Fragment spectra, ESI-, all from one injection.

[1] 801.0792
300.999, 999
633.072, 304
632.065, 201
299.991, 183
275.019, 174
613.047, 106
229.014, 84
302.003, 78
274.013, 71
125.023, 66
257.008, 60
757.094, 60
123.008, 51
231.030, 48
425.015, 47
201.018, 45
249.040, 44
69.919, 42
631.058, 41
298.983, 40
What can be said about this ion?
[M-H]- of C34H26O23; a weak lead is O=C(OC1OC2COC(=O)c3cc(Oc4c(C(=O)O)cc(O)c(O)c4O)c(O)c(O)c3-c3c(cc(O)c(O)c3O)C(=O)OC(C2O)C1O)c1cc(O)c(O)c(O)c1 or something close to it. Likely class: Tannins. (p = 0.52). CE 27.5.
Peaks:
  231.030 C12H7O5-
  249.040 C12H9O6-
  275.019 C13H7O7-
  613.047 C27H17O17- loss of C7H8O6
  631.058 C27H19O18- loss of C7H6O5
  632.065 C27H20O18-•

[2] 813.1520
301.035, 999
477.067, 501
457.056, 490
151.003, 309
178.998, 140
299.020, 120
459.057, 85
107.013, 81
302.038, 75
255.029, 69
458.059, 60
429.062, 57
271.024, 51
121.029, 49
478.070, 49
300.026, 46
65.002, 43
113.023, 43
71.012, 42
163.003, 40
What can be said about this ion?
Ion C37H33O21-, likely [M-H]- of C37H34O21; structure open. Likely class: Flavonoids. (p = 0.83). CE 27.5.
Peaks:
  301.035 C15H9O7-
  429.062 C24H13O8-
  457.056 C25H13O9-
  459.057 C21H15O12-
  477.067 C21H17O13-

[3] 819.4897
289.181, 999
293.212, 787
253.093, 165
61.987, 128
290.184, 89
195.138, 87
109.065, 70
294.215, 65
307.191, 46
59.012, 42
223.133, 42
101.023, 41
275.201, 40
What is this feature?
Tentative composition C45H71O13-. (p = 0.58). CE 27.5.
Peaks:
  195.138 C12H19O2-
  223.133 C13H19O3-
  253.093 C9H17O8-
  275.201 C18H27O2-
  289.181 C18H25O3-
  293.212 C18H29O3-
  307.191 C18H27O4-

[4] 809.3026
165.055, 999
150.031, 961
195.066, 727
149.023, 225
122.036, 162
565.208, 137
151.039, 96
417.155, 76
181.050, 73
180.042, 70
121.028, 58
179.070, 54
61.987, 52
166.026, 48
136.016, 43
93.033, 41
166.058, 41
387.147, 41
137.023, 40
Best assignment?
Small ions: 150.031 C6H4N3O2-, 122.036 C5H4N3O-. No confident formula. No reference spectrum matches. CE 27.5.

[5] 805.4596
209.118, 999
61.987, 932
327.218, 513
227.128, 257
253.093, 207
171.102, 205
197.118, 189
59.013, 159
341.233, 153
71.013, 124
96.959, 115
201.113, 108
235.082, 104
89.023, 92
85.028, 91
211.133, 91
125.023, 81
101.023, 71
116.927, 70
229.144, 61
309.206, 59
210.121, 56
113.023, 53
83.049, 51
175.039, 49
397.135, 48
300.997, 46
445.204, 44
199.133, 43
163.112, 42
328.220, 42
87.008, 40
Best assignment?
Tentative composition C40H69O16-. (p = 0.63). CE 27.5.
Peaks:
  197.118 C11H17O3-
  201.113 C10H17O4-
  209.118 C12H17O3-
  211.133 C12H19O3-
  227.128 C12H19O4-
  229.144 C12H21O4-
  235.082 C9H15O7-
  253.093 C9H17O8-
  327.218 C18H31O5-
  397.135 C15H25O12-

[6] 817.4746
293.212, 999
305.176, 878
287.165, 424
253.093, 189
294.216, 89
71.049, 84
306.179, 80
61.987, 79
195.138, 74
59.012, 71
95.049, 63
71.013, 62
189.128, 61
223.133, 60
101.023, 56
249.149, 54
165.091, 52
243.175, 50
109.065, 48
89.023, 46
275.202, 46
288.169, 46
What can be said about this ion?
Tentative composition C45H69O13-. (p = 0.63). CE 27.5.
Peaks:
  189.128 C13H17O-
  195.138 C12H19O2-
  223.133 C13H19O3-
  243.175 C17H23O-
  249.149 C15H21O3-
  253.093 C9H17O8-
  275.202 C18H27O2-
  287.165 C18H23O3-
  293.212 C18H29O3-
  305.176 C18H25O4-

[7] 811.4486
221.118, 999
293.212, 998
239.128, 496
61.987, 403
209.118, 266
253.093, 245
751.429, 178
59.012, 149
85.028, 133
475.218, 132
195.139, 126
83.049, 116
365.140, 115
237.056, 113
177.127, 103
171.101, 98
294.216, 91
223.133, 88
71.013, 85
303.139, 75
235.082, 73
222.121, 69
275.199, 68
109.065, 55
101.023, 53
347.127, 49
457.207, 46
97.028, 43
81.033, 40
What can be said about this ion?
Tentative composition C42H67O15-. (p = 0.50). CE 27.5.
Peaks:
  195.139 C12H19O2-
  209.118 C12H17O3-
  221.118 C13H17O3-
  235.082 C9H15O7-
  237.056 C15H9O3-
  239.128 C13H19O4-
  253.093 C9H17O8-
  293.212 C18H29O3-
  303.139 C21H19O2-
  365.140 C22H21O5-
  475.218 C22H35O11-
  751.429 C40H63O13- loss of C2H4O2

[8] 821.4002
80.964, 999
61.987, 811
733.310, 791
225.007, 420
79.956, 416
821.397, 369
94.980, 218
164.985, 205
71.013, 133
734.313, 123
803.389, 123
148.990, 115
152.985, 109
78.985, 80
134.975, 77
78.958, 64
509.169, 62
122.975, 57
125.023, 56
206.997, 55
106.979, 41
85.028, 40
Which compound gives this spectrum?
Tentative composition C39H65O16S-. CE 27.5.

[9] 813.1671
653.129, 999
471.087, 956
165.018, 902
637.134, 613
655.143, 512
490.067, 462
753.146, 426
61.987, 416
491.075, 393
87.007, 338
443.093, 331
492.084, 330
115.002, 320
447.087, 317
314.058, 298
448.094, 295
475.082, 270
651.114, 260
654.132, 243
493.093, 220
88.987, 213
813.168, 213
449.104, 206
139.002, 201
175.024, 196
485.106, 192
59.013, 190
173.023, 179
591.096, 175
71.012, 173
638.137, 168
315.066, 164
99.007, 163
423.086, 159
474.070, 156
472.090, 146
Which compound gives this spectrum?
Losses from the precursor: C2H4O2 to 753.146, C6H10O5 to 651.114. No confident formula. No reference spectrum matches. CE 27.5.

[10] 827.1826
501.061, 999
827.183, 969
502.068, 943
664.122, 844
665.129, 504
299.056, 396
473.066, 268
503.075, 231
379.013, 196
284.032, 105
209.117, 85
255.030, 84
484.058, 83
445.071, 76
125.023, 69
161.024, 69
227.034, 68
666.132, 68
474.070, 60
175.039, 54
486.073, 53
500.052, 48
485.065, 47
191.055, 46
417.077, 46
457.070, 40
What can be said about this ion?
Tentative composition C42H35O18-. (p = 0.51). CE 27.5.
Peaks:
  161.024 C9H5O3-
  191.055 C7H11O6-
  284.032 C15H8O6-•
  299.056 C16H11O6-
  664.122 C36H24O13-•
  827.183 C42H35O18- (precursor)

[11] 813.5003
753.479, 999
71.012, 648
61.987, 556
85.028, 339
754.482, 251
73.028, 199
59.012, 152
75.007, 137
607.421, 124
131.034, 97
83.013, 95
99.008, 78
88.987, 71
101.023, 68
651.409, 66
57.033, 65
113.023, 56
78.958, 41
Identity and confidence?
Tentative composition C43H73O14-. CE 27.5.

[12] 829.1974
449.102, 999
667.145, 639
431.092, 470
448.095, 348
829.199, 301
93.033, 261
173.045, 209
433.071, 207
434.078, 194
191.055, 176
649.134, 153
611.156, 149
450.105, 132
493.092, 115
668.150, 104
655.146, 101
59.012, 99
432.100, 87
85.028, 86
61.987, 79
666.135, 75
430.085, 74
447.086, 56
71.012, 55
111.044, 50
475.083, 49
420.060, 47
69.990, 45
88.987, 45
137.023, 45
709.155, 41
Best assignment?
Losses from the precursor: C6H10O5 to 667.145, C6H12O6 to 649.134. No confident formula. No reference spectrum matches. CE 27.5.

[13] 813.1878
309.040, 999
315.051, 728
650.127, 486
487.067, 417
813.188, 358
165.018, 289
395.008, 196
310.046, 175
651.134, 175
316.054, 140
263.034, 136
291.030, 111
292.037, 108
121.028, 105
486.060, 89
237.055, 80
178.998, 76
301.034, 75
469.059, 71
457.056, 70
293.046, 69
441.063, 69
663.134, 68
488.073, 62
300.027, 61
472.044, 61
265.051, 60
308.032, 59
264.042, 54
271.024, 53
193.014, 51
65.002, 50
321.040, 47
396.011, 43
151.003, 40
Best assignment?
Tentative composition C38H37O20-. (p = 0.80). CE 27.5.
Peaks:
  193.014 C9H5O5-
  237.055 C15H9O3-
  265.051 C16H9O4-
  293.046 C17H9O5-
  309.040 C17H9O6-
  315.051 C16H11O7-
  441.063 C25H13O8-
  487.067 C26H15O10-
  650.127 C32H26O15-•
  813.188 C38H37O20- (precursor)

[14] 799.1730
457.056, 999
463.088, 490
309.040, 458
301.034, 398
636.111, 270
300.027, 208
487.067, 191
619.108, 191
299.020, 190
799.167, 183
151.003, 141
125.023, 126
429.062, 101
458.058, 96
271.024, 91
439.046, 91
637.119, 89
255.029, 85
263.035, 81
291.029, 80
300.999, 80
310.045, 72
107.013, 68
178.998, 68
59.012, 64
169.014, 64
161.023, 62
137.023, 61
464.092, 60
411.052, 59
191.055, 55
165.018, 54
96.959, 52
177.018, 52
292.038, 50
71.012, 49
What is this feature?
Ion C37H35O20-, likely [M-H]- of C37H36O20; structure open. Likely class: Flavonoids. (p = 0.90). CE 27.5.
Peaks:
  169.014 C7H5O5-
  300.027 C15H8O7-•
  309.040 C17H9O6-
  429.062 C24H13O8-
  457.056 C25H13O9-
  463.088 C21H19O12-
  487.067 C26H15O10-
  637.119 C31H25O15- loss of C6H10O5
  799.167 C37H35O20- (precursor)

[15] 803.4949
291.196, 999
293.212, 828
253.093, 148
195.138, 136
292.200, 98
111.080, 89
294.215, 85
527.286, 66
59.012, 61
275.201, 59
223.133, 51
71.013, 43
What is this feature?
Tentative composition C45H71O12-. (p = 0.68). CE 27.5.
Peaks:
  223.133 C13H19O3-
  253.093 C9H17O8-
  275.201 C18H27O2-
  291.196 C18H27O3-
  293.212 C18H29O3-
  527.286 C27H43O10-

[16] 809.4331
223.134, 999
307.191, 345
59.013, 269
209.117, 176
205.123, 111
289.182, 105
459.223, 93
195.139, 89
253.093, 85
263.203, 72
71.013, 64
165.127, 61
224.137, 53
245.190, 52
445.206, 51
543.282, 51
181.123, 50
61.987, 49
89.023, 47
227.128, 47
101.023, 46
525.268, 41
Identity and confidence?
Tentative composition C42H65O15-. (p = 0.81). CE 27.5.
Peaks:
  195.139 C12H19O2-
  223.134 C13H19O3-
  227.128 C12H19O4-
  253.093 C9H17O8-
  263.203 C17H27O2-
  289.182 C18H25O3-
  307.191 C18H27O4-
  459.223 C22H35O10-
  543.282 C27H43O11-

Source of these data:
Source given for the study: Carya illinoinensis
Instrument: Q Exactive
Title: Reference metabolome of Carya illinoinensis, several tissues, redundant spectra removed
